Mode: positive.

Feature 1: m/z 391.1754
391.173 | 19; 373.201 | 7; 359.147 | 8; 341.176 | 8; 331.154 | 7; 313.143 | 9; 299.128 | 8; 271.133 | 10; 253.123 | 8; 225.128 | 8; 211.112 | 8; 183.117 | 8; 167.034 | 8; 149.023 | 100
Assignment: Likely formula C21H26O7 ([M+H]+, ion C21H27O7+). Estimated probability 0.77. RT 8.8 min.
Annotated peaks: 149.023: C8H5O3+; 167.034: C8H7O4+; 183.117: C14H15+; 211.112: C15H15O+ loss of C6H12O6; 225.128: C16H17O+ loss of C5H10O6; 253.123: C17H17O2+ loss of C4H10O5; 271.133: C17H19O3+ loss of C4H8O4; 299.128: C18H19O4+ loss of C3H8O3; 313.143: C19H21O4+ loss of C2H6O3; 331.154: C19H23O5+ loss of C2H4O2; 391.173: C21H27O7+ (precursor)

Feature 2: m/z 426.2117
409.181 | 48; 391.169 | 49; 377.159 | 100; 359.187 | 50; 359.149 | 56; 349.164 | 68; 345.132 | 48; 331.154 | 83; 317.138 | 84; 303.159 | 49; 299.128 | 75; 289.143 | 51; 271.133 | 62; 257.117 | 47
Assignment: Likely formula C21H28O8 ([M+NH4]+, ion C21H32NO8+). Estimated probability 0.97. RT 8.9 min.
Annotated peaks: 289.143: C17H21O4+ loss of C4H11NO4; 299.128: C18H19O4+ loss of C3H13NO4; 303.159: C18H23O4+ loss of C3H9NO4; 317.138: C18H21O5+ loss of C3H11NO3; 331.154: C19H23O5+ loss of C2H9NO3; 349.164: C19H25O6+ loss of C2H7NO2; 359.149: C20H23O6+ loss of CH9NO2

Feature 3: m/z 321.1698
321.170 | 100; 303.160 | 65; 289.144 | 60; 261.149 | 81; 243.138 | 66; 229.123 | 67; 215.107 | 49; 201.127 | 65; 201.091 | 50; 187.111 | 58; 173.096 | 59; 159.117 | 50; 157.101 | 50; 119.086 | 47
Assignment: Best ion formula, uncertain: C18H25O5+. A better scan would help confirm this. Estimated probability 0.85. RT 8.9 min.
Annotated peaks: 119.086: C9H11+; 159.117: C12H15+ loss of C6H10O5; 187.111: C13H15O+ loss of C5H10O4; 201.091: C13H13O2+ loss of C5H12O3; 201.127: C14H17O+ loss of C4H8O4; 215.107: C14H15O2+ loss of C4H10O3; 229.123: C15H17O2+ loss of C3H8O3; 243.138: C16H19O2+ loss of C2H6O3; 261.149: C16H21O3+ loss of C2H4O2; 289.144: C17H21O4+ loss of CH4O; 303.160: C18H23O4+ loss of H2O; 321.170: C18H25O5+ (precursor)

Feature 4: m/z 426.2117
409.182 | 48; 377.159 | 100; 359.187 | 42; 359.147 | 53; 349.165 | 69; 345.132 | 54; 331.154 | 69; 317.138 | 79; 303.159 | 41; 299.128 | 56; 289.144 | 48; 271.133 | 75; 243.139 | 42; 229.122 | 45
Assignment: Likely formula C21H28O8 ([M+NH4]+, ion C21H32NO8+). Estimated probability 0.97. RT 9.0 min.
Annotated peaks: 229.122: C15H17O2+ loss of C6H15NO6; 243.139: C16H19O2+ loss of C5H13NO6; 289.144: C17H21O4+ loss of C4H11NO4; 299.128: C18H19O4+ loss of C3H13NO4; 303.159: C18H23O4+ loss of C3H9NO4; 317.138: C18H21O5+ loss of C3H11NO3; 331.154: C19H23O5+ loss of C2H9NO3; 349.165: C19H25O6+ loss of C2H7NO2

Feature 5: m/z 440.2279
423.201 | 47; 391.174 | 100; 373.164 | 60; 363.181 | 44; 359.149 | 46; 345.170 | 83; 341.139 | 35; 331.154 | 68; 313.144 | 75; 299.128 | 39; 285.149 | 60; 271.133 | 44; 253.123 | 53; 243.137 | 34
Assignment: Likely formula C22H30O8 ([M+NH4]+, ion C22H34NO8+). Estimated probability 0.97. RT 9.2 min.
Annotated peaks: 313.144: C19H21O4+ loss of C3H13NO4; 331.154: C19H23O5+ loss of C3H11NO3; 341.139: C20H21O5+ loss of C2H13NO3; 345.170: C20H25O5+ loss of C2H9NO3; 359.149: C20H23O6+ loss of C2H11NO2; 363.181: C20H27O6+ loss of C2H7NO2; 373.164: C21H25O6+ loss of CH9NO2; 423.201: C22H31O8+ loss of NH3

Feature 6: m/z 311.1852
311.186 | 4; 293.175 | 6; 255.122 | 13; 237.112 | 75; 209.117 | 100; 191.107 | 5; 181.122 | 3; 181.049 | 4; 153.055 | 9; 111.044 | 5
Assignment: Likely formula C17H26O5 ([M+H]+, ion C17H27O5+). Estimated probability 0.83. RT 9.2 min.
Annotated peaks: 111.044: C6H7O2+; 153.055: C8H9O3+ loss of C9H18O2; 181.049: C9H9O4+ loss of C8H18O; 191.107: C12H15O2+ loss of C5H12O3; 209.117: C12H17O3+ loss of C5H10O2; 237.112: C13H17O4+ loss of C4H10O; 255.122: C13H19O5+ loss of C4H8; 293.175: C17H25O4+ loss of H2O; 311.186: C17H27O5+ (precursor)

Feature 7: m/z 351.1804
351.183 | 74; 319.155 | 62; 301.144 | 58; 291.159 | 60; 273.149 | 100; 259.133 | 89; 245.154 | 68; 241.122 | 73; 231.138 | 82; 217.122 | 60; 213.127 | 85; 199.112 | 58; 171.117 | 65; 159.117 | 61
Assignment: Likely formula C19H26O6 ([M+H]+, ion C19H27O6+). Estimated probability 0.88. RT 9.2 min.
Annotated peaks: 159.117: C12H15+ loss of C7H12O6; 171.117: C13H15+ loss of C6H12O6; 199.112: C14H15O+ loss of C5H12O5; 213.127: C15H17O+ loss of C4H10O5; 217.122: C14H17O2+ loss of C5H10O4; 231.138: C15H19O2+ loss of C4H8O4; 245.154: C16H21O2+ loss of C3H6O4; 259.133: C16H19O3+ loss of C3H8O3; 273.149: C17H21O3+ loss of C2H6O3; 291.159: C17H23O4+ loss of C2H4O2; 301.144: C18H21O4+ loss of CH6O2; 319.155: C18H23O5+ loss of CH4O; 351.183: C19H27O6+ (precursor)

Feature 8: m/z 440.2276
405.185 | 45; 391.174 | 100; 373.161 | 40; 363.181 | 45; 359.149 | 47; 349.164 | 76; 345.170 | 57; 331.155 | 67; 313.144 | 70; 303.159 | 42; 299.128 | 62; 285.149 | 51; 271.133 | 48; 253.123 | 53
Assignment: Likely formula C22H30O8 ([M+NH4]+, ion C22H34NO8+). Estimated probability 0.96. RT 9.3 min.
Annotated peaks: 303.159: C18H23O4+ loss of C4H11NO4; 313.144: C19H21O4+ loss of C3H13NO4; 331.155: C19H23O5+ loss of C3H11NO3; 345.170: C20H25O5+ loss of C2H9NO3; 349.164: C19H25O6+ loss of C3H9NO2; 359.149: C20H23O6+ loss of C2H11NO2; 363.181: C20H27O6+ loss of C2H7NO2

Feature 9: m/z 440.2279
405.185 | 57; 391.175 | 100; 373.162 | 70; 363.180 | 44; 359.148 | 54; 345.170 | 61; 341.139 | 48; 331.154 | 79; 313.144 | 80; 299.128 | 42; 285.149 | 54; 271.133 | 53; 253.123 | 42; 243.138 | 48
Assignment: Ion formula C22H34NO8+; adduct and structure open. Estimated probability 1.00. RT 9.4 min.
Annotated peaks: 243.138: C16H19O2+ loss of C6H15NO6; 313.144: C19H21O4+ loss of C3H13NO4; 331.154: C19H23O5+ loss of C3H11NO3; 341.139: C20H21O5+ loss of C2H13NO3; 345.170: C20H25O5+ loss of C2H9NO3; 363.180: C20H27O6+ loss of C2H7NO2

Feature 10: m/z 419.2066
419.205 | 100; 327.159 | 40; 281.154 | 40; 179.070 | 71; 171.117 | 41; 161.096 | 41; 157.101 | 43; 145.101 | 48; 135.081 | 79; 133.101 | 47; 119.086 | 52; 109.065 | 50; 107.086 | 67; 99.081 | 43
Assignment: Best ion formula, uncertain: C23H31O7+. Estimated probability 0.80. RT 9.6 min.
Annotated peaks: 99.081: C6H11O+; 107.086: C8H11+; 109.065: C7H9O+; 119.086: C9H11+; 133.101: C10H13+; 135.081: C9H11O+; 161.096: C11H13O+; 171.117: C13H15+; 179.070: C10H11O3+; 281.154: C19H21O2+ loss of C4H10O5; 327.159: C20H23O4+ loss of C3H8O3; 419.205: C23H31O7+ (precursor)

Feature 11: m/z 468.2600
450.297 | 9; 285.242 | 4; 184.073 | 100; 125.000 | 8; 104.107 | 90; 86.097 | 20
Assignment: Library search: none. Tentative formulas, best first: C24H38NO8+ (82% of fragment height). Small ions: 104.107 C5H14NO+, 86.097 C5H12N+. RT 9.7 min.

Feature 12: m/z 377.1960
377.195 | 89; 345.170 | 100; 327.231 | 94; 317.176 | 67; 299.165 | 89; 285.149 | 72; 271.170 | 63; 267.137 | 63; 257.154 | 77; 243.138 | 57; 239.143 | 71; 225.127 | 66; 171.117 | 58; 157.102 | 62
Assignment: Likely formula C21H28O6 ([M+H]+, ion C21H29O6+). Estimated probability 0.85. RT 9.8 min.
Annotated peaks: 171.117: C13H15+; 225.127: C16H17O+ loss of C5H12O5; 239.143: C17H19O+ loss of C4H10O5; 243.138: C16H19O2+ loss of C5H10O4; 257.154: C17H21O2+ loss of C4H8O4; 271.170: C18H23O2+ loss of C3H6O4; 285.149: C18H21O3+ loss of C3H8O3; 299.165: C19H23O3+ loss of C2H6O3; 317.176: C19H25O4+ loss of C2H4O2; 345.170: C20H25O5+ loss of CH4O; 377.195: C21H29O6+ (precursor)

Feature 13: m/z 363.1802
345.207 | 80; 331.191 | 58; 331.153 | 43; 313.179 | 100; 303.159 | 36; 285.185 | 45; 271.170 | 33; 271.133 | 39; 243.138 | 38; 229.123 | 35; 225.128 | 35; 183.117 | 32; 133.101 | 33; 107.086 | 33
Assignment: Ion formula C20H27O6+; adduct and structure open. Estimated probability 0.98. RT 9.8 min.
Annotated peaks: 107.086: C8H11+; 133.101: C10H13+; 183.117: C14H15+ loss of C6H12O6; 225.128: C16H17O+ loss of C4H10O5; 229.123: C15H17O2+ loss of C5H10O4; 243.138: C16H19O2+ loss of C4H8O4; 271.133: C17H19O3+ loss of C3H8O3; 271.170: C18H23O2+ loss of C2H4O4; 285.185: C19H25O2+ loss of CH2O4; 303.159: C18H23O4+ loss of C2H4O2

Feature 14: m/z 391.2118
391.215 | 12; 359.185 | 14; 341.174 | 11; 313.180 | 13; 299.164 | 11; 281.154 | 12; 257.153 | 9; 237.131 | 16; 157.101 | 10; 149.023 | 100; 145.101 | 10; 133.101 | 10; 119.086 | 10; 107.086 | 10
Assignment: Likely formula C22H30O6 ([M+H]+, ion C22H31O6+). Estimated probability 0.84. RT 9.9 min.
Annotated peaks: 107.086: C8H11+; 119.086: C9H11+; 133.101: C10H13+; 149.023: C8H5O3+; 257.153: C17H21O2+ loss of C5H10O4; 281.154: C19H21O2+ loss of C3H10O4; 299.164: C19H23O3+ loss of C3H8O3; 313.180: C20H25O3+ loss of C2H6O3; 341.174: C21H25O4+ loss of CH6O2; 359.185: C21H27O5+ loss of CH4O; 391.215: C22H31O6+ (precursor)

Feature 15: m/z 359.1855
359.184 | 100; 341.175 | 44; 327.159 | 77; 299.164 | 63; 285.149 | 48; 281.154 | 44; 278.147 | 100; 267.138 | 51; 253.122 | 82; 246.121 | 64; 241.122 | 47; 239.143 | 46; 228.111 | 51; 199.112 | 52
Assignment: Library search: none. No confident formula. Mass differences fit C2H4O2 to 299.164. RT 9.9 min.

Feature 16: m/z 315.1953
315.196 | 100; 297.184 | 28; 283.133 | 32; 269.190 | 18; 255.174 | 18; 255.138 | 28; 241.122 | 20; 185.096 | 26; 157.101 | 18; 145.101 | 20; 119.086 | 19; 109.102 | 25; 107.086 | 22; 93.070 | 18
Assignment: Ion formula C20H27O3+; adduct and structure open. Estimated probability 1.00. RT 10.1 min.
Annotated peaks: 93.070: C7H9+; 107.086: C8H11+; 109.102: C8H13+; 119.086: C9H11+ loss of C11H16O3; 185.096: C13H13O+ loss of C7H14O2; 241.122: C16H17O2+ loss of C4H10O; 255.138: C17H19O2+ loss of C3H8O; 255.174: C18H23O+ loss of C2H4O2; 269.190: C19H25O+ loss of CH2O2; 315.196: C20H27O3+ (precursor)

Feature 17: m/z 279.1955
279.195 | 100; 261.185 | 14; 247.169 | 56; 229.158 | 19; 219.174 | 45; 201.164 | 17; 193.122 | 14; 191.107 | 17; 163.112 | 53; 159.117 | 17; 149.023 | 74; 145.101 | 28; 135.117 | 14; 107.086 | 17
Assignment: Ion formula C17H27O3+; adduct and structure open. Estimated probability 1.00. RT 10.1 min.
Annotated peaks: 107.086: C8H11+ loss of C9H16O3; 135.117: C10H15+ loss of C7H12O3; 159.117: C12H15+ loss of C5H12O3; 163.112: C11H15O+ loss of C6H12O2; 191.107: C12H15O2+ loss of C5H12O; 193.122: C12H17O2+ loss of C5H10O; 201.164: C15H21+ loss of C2H6O3; 219.174: C15H23O+ loss of C2H4O2; 229.158: C16H21O+ loss of CH6O2; 247.169: C16H23O2+ loss of CH4O; 261.185: C17H25O2+ loss of H2O; 279.195: C17H27O3+ (precursor)

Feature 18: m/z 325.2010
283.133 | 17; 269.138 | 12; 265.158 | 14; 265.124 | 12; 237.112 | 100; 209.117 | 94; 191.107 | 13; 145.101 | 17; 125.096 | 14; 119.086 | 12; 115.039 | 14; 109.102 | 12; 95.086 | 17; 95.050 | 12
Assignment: Likely formula C18H28O5 ([M+H]+, ion C18H29O5+). Estimated probability 0.85. RT 10.2 min.
Annotated peaks: 95.050: C6H7O+; 95.086: C7H11+; 109.102: C8H13+; 115.039: C5H7O3+; 119.086: C9H11+; 125.096: C8H13O+; 191.107: C12H15O2+ loss of C6H14O3; 209.117: C12H17O3+ loss of C6H12O2; 237.112: C13H17O4+ loss of C5H12O

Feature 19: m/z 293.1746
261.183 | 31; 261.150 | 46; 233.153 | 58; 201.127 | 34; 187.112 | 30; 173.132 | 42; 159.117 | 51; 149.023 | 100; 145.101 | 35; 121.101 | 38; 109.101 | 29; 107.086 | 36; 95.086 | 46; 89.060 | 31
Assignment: Likely formula C17H24O4 ([M+H]+, ion C17H25O4+). Estimated probability 0.83. RT 10.3 min.
Annotated peaks: 95.086: C7H11+ loss of C10H14O4; 107.086: C8H11+ loss of C9H14O4; 109.101: C8H13+ loss of C9H12O4; 121.101: C9H13+ loss of C8H12O4; 149.023: C8H5O3+ loss of C9H20O; 159.117: C12H15+ loss of C5H10O4; 173.132: C13H17+ loss of C4H8O4; 187.112: C13H15O+ loss of C4H10O3; 201.127: C14H17O+ loss of C3H8O3; 261.150: C16H21O3+ loss of CH4O

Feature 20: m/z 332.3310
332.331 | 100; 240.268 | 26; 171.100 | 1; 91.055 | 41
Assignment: [M]+ of C23H42N; a weak lead is Benzyl-dimethyl-tetradecylammonium, CCCCCCCCCCCCCC[N+](C)(C)Cc1ccccc1 or something close to it. Likely class: Benzene and substituted derivatives. Estimated probability 0.64. RT 10.4 min.
Ranked candidates for C23H42N [M]+: 0.32 Benzyl-dimethyl-tetradecylammonium, CCCCCCCCCCCCCC[N+](C)(C)Cc1ccccc1; 0.68 something else
Annotated peaks: 91.055: C7H7+; 240.268: C16H34N+ loss of C7H8; 332.331: C23H42N+ (precursor)

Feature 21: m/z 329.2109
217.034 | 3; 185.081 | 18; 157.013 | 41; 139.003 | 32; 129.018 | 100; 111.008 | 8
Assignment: Ion formula C21H29O3+; adduct and structure open. A better scan would help confirm this. Some main peaks are unassigned, so the spectrum may be mixed. RT 10.7 min.

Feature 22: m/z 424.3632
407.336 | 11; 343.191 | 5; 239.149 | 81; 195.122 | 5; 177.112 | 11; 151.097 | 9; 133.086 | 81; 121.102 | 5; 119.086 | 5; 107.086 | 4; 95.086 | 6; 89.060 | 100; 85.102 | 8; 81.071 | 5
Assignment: [M+NH4]+ of C22H46O6; probably Laureth-5, CCCCCCCCCCCCOCCOCCOCCOCCOCCO or a near isomer. Estimated probability 0.78. RT 10.8 min.
Ranked candidates for C22H46O6 [M+NH4]+: 0.78 Laureth-5, CCCCCCCCCCCCOCCOCCOCCOCCOCCO; 0.22 something else
Annotated peaks: 81.071: C6H9+; 85.102: C6H13+; 95.086: C7H11+; 107.086: C8H11+; 119.086: C9H11+; 121.102: C9H13+; 151.097: C6H15O4+; 195.122: C8H19O5+; 239.149: C10H23O6+ loss of C12H27N

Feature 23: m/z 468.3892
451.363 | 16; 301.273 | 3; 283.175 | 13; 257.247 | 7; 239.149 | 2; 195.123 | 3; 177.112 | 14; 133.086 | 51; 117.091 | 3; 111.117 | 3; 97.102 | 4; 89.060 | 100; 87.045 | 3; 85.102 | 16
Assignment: Likely formula C24H50O7 ([M+NH4]+, ion C24H54NO7+). Estimated probability 0.82. RT 10.8 min.
Ranked candidates for C24H50O7 [M+NH4]+: 0.38 Hexaethylene glycol monododecyl ether, CCCCCCCCCCCCOCCOCCOCCOCCOCCOCCO; 0.05 CCCCCCCCCCC(C)OCCOCCOCCOCCOCCOCCO (in silico); 0.57 something else
Annotated peaks: 85.102: C6H13+; 257.247: C16H33O2+; 283.175: C12H27O7+ loss of C12H27N; 451.363: C24H51O7+ loss of NH3

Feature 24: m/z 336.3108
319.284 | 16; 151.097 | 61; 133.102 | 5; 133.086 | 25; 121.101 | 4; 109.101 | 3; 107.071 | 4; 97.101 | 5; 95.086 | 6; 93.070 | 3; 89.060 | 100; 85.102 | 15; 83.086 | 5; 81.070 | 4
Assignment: [M+NH4]+ of C18H38O4; probably Triethylene Glycol Monododecyl Ether, CCCCCCCCCCCCOCCOCCOCCO or a near isomer. Estimated probability 0.71. RT 10.9 min.
Ranked candidates for C18H38O4 [M+NH4]+: 0.71 Triethylene Glycol Monododecyl Ether, CCCCCCCCCCCCOCCOCCOCCO; 0.06 2-[2-[2-(10-methylundecoxy)ethoxy]ethoxy]ethanol, CC(C)CCCCCCCCCOCCOCCOCCO; 0.05 2-[2-[2-(3-methylundecoxy)ethoxy]ethoxy]ethanol, CCCCCCCCC(C)CCOCCOCCOCCO; 0.04 2-[2-[2-(9-methylundecoxy)ethoxy]ethoxy]ethanol, CCC(C)CCCCCCCCOCCOCCOCCO; 0.03 2-[2-[2-(5-methylundecoxy)ethoxy]ethoxy]ethanol, CCCCCCC(C)CCCCOCCOCCOCCO; 0.11 something else
Annotated peaks: 83.086: C6H11+; 85.102: C6H13+; 95.086: C7H11+; 97.101: C7H13+; 107.071: C4H11O3+; 121.101: C9H13+; 133.102: C10H13+; 151.097: C6H15O4+ loss of C12H27N

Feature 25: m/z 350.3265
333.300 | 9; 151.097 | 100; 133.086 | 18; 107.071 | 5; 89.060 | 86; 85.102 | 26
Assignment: [M+NH4]+ of C19H40O4; a weak lead is 2-[2-(2-tridecoxyethoxy)ethoxy]ethanol, CCCCCCCCCCCCCOCCOCCOCCO or something close to it. Estimated probability 0.57. RT 10.9 min.
Ranked candidates for C19H40O4 [M+NH4]+: 0.57 2-[2-(2-tridecoxyethoxy)ethoxy]ethanol, CCCCCCCCCCCCCOCCOCCOCCO; 0.43 something else
Annotated peaks: 85.102: C6H13+; 107.071: C4H11O3+; 151.097: C6H15O4+ loss of C13H29N; 333.300: C19H41O4+ loss of NH3

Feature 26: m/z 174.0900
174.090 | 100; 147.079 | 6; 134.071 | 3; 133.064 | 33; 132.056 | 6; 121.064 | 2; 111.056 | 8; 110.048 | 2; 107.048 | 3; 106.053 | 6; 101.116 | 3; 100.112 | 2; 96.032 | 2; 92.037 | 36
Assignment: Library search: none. No confident formula. Mass differences fit HCN to 147.079. Small ions: 134.071 C7H8N3+, 132.056 C7H6N3+. RT 10.9 min.

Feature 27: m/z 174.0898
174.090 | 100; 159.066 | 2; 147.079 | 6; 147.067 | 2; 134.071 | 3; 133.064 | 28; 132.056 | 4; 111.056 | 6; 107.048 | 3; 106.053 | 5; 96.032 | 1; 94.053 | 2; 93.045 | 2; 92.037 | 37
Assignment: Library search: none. No confident formula. Mass differences fit HCN to 147.079. Small ions: 134.071 C7H8N3+, 132.056 C7H6N3+. RT 11.0 min.

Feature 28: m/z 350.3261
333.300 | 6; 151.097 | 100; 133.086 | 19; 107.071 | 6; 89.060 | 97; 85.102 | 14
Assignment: [M+NH4]+ of C19H40O4; a weak lead is 2-[2-(2-tridecoxyethoxy)ethoxy]ethanol, CCCCCCCCCCCCCOCCOCCOCCO or something close to it. Likely class: Organooxygen compounds. Estimated probability 0.56. RT 11.0 min.
Ranked candidates for C19H40O4 [M+NH4]+: 0.56 2-[2-(2-tridecoxyethoxy)ethoxy]ethanol, CCCCCCCCCCCCCOCCOCCOCCO; 0.07 2-[2-[2-(11-methyldodecoxy)ethoxy]ethoxy]ethanol, CC(C)CCCCCCCCCCOCCOCCOCCO; 0.37 something else
Annotated peaks: 85.102: C6H13+; 107.071: C4H11O3+; 151.097: C6H15O4+ loss of C13H29N; 333.300: C19H41O4+ loss of NH3

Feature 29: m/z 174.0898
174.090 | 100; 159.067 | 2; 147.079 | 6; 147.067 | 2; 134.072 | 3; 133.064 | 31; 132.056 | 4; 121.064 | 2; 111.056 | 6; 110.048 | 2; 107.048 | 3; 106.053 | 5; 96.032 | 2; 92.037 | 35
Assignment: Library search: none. No confident formula. Mass differences fit HCN to 147.079. Small ions: 134.072 C7H8N3+, 132.056 C7H6N3+. RT 11.1 min.

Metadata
Source given for the study: environmental samples
Acquired on: Q Exactive
Preparation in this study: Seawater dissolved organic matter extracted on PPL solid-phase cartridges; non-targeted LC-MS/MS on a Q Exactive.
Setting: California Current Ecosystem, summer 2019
Extract: PPL solid-phase extraction
Material: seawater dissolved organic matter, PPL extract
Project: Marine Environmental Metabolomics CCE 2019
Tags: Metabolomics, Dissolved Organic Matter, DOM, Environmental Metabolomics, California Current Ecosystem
